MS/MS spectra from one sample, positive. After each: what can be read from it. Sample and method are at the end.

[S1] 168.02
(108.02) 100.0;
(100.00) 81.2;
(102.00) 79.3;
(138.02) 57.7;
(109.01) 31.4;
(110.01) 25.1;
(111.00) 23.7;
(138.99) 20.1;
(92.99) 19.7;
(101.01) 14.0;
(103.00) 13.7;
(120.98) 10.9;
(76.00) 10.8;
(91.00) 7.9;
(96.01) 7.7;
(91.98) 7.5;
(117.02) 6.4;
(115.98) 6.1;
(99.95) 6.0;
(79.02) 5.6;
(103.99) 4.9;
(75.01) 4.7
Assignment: Probably not a sample metabolite as such: magnesium adduct ion, MgC5H8N2OS+. Retention 116 s.

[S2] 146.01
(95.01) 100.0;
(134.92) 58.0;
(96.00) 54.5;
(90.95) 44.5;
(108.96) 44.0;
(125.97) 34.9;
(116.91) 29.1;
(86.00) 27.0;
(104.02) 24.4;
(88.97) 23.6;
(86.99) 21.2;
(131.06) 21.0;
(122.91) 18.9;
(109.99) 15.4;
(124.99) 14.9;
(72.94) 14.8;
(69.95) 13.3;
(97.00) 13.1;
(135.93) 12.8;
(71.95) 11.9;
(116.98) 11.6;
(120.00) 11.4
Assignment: Likely inorganic or metal-containing ion. A better scan would help confirm this. Retention 120 s.

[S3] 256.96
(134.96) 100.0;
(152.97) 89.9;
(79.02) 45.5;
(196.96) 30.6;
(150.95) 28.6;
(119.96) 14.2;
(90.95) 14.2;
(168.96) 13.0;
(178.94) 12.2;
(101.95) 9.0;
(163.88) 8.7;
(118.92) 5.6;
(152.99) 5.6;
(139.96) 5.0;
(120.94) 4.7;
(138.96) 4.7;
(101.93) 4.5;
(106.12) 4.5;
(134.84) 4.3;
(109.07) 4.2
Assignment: Likely inorganic or metal-containing ion. Retention 129 s.

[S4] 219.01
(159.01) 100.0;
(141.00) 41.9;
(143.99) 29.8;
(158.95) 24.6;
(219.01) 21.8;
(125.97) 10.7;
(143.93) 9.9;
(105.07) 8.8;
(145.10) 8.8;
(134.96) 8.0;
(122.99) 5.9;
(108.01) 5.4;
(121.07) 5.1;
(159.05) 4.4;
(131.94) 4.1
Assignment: Likely inorganic or metal-containing ion. A better scan would help confirm this. Retention 132 s.

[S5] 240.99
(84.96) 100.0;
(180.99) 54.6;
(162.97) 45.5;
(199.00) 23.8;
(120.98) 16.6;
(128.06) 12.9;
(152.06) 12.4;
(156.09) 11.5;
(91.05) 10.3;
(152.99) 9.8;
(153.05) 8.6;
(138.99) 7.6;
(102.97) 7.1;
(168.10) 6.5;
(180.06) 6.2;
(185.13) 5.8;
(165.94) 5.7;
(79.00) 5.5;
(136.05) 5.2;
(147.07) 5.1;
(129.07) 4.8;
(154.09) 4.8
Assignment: Likely inorganic or metal-containing ion. Retention 136 s.

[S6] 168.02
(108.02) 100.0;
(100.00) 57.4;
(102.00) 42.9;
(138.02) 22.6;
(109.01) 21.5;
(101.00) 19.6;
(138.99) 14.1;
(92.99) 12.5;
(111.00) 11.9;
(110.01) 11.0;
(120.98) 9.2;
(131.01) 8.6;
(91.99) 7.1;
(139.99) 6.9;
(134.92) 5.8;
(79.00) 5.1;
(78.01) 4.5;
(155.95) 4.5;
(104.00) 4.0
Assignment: Probably not a sample metabolite as such: magnesium adduct ion, MgC5H8N2OS+. Retention 146 s.

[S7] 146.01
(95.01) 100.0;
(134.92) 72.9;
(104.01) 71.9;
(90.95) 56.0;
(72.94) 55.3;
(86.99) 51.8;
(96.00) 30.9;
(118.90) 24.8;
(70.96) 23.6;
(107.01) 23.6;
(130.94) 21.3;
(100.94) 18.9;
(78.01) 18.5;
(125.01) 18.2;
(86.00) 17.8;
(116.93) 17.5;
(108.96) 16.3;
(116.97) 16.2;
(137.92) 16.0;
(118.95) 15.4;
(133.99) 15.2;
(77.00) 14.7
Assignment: Likely inorganic or metal-containing ion. A better scan would help confirm this. Retention 151 s.

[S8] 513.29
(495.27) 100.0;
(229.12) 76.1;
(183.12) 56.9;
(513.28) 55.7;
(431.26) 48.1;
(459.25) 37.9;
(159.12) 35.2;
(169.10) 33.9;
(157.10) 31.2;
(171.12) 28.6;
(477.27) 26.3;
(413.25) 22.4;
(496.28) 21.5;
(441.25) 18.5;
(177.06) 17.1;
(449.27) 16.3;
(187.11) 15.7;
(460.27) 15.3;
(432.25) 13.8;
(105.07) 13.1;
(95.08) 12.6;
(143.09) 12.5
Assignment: Ion formula probably C30H41O7+. Retention 171 s.
Structure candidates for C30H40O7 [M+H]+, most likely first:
  Anabsin, CC1=C2C3OC(=O)C(C)C3CCC(C)(O)C2C2C3C(O)C4(C)OC5(C)CCC6C(C)C(=O)OC6C4(C12)C35, p=0.19
  other, p=0.81

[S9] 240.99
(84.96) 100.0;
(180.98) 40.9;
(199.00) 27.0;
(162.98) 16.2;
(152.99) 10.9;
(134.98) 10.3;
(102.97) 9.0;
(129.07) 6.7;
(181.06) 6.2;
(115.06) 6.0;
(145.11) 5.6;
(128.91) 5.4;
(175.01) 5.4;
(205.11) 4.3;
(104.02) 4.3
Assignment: Likely inorganic or metal-containing ion. A better scan would help confirm this. Retention 189 s.

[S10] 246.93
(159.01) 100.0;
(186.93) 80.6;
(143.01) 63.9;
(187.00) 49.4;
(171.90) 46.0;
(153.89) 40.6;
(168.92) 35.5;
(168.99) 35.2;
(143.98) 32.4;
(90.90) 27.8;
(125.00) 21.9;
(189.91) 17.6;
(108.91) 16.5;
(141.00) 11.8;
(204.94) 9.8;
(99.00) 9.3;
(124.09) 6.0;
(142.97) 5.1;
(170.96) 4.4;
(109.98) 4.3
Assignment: Likely inorganic or metal-containing ion. A better scan would help confirm this. Retention 193 s.

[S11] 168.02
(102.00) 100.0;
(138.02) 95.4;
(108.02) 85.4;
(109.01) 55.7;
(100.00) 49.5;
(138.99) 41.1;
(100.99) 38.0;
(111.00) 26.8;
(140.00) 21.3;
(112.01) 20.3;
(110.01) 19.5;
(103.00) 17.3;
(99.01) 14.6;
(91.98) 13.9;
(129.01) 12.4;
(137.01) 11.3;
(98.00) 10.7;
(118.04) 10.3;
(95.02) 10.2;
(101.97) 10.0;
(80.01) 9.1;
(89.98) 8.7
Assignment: Probably not a sample metabolite as such: magnesium adduct ion, MgC5H8N2OS+. Retention 194 s.

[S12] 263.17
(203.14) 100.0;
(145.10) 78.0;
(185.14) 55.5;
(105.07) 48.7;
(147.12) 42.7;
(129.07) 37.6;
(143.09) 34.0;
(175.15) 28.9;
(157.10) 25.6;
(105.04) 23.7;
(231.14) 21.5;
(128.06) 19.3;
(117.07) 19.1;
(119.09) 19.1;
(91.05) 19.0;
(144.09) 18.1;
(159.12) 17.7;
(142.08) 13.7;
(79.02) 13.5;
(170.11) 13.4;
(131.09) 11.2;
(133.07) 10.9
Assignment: Ion formula probably C16H23O3+. Retention 198 s.

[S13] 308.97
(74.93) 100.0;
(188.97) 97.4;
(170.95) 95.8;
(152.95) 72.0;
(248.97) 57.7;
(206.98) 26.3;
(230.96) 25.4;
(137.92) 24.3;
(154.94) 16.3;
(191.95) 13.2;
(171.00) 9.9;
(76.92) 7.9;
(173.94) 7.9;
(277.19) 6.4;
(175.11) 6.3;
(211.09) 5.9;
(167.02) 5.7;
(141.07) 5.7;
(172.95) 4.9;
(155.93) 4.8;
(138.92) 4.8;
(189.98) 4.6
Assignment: Likely inorganic or metal-containing ion. Retention 203 s.

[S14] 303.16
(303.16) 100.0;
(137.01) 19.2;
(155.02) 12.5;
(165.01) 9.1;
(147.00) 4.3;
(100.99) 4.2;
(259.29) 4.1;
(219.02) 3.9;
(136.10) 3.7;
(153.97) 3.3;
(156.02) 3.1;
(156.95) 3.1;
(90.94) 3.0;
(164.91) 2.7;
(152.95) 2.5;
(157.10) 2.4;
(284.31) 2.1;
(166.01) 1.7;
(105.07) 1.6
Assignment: Ion formula probably C18H23O4+. This ion alone may not settle the call. Retention 207 s.

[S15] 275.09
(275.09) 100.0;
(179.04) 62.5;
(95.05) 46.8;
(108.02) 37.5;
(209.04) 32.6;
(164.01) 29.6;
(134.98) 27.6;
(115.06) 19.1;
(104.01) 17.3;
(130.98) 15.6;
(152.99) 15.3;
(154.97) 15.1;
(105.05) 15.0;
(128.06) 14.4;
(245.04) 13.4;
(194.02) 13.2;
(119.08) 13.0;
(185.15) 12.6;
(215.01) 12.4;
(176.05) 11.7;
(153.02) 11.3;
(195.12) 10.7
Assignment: Ion formula probably C15H15O5+. A better scan would help confirm this. Retention 208 s.

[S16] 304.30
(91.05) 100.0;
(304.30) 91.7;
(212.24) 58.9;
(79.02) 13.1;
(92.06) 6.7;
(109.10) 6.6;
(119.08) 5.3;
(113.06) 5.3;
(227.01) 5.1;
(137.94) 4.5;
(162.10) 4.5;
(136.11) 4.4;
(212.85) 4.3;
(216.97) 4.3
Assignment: Composition C21H38N+; not identified further. A better scan would help confirm this. Retention 222 s.

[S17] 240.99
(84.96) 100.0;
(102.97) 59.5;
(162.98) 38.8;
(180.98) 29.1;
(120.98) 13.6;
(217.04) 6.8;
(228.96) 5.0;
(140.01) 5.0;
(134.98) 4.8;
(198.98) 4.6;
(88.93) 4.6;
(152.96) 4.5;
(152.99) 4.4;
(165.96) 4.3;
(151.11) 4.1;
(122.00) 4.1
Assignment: Likely inorganic or metal-containing ion. Retention 225 s.

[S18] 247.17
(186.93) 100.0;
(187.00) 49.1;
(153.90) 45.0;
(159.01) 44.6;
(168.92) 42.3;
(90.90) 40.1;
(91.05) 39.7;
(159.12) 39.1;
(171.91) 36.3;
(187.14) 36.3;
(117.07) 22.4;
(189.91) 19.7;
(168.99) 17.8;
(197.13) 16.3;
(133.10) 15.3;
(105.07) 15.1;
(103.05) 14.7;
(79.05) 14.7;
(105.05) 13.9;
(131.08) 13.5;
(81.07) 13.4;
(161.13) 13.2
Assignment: Ion formula probably C16H23O2+. Retention 233 s.

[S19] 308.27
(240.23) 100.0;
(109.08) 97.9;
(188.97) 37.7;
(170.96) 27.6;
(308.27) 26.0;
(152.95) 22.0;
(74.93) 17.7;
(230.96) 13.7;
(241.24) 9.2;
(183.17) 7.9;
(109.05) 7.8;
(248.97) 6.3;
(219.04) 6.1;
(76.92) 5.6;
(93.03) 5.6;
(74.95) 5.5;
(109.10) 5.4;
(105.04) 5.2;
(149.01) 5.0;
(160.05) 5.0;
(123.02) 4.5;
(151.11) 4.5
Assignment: C18H34N3O+; most likely C18H33N3O as [M+H]+. No structure assigned. Retention 239 s.
Structure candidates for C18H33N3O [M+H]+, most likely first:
  CCCCCCCCCCCC(=O)NCCCn1cccn1 (in silico), p=0.16
  other, p=0.84

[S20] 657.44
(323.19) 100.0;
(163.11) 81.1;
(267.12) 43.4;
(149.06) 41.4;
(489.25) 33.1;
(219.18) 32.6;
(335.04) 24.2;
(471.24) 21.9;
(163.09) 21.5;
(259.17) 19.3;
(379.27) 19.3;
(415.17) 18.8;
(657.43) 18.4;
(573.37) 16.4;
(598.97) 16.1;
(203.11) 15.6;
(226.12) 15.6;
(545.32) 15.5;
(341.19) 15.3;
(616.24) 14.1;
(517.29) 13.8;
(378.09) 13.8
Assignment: Tentatively CC(C)(C)c1cc(CCC(=O)OCC(CO)(CO)COC(=O)CCc2cc(C(C)(C)C)c(O)c(C(C)(C)C)c2)cc(C(C)(C)C)c1O (C39H60O8, [M+H]+). A better scan would help confirm this. Retention 278 s.
Structure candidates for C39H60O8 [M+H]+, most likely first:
  CC(C)(C)c1cc(CCC(=O)OCC(CO)(CO)COC(=O)CCc2cc(C(C)(C)C)c(O)c(C(C)(C)C)c2)cc(C(C)(C)C)c1O, p=0.57
  CC(C)(C)c1cc(CCC(=O)OCC(C)(COC(=O)CCc2cc(C(C)(C)C)c(O)c(C(C)(C)C)c2)C(O)O)cc(C(C)(C)C)c1O, p=0.05
  other, p=0.38

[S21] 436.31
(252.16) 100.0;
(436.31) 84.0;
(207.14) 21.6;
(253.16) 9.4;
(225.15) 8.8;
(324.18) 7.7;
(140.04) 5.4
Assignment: Ion formula probably C23H43NNaO5+. Retention 291 s.

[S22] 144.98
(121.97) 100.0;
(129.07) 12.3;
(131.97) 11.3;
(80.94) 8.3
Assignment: Ion formula probably C2H7ClO3P+. Retention 320 s.

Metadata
Mass spectrometer: Maxis II HD Bruker q-TOF
Run type: standard
Data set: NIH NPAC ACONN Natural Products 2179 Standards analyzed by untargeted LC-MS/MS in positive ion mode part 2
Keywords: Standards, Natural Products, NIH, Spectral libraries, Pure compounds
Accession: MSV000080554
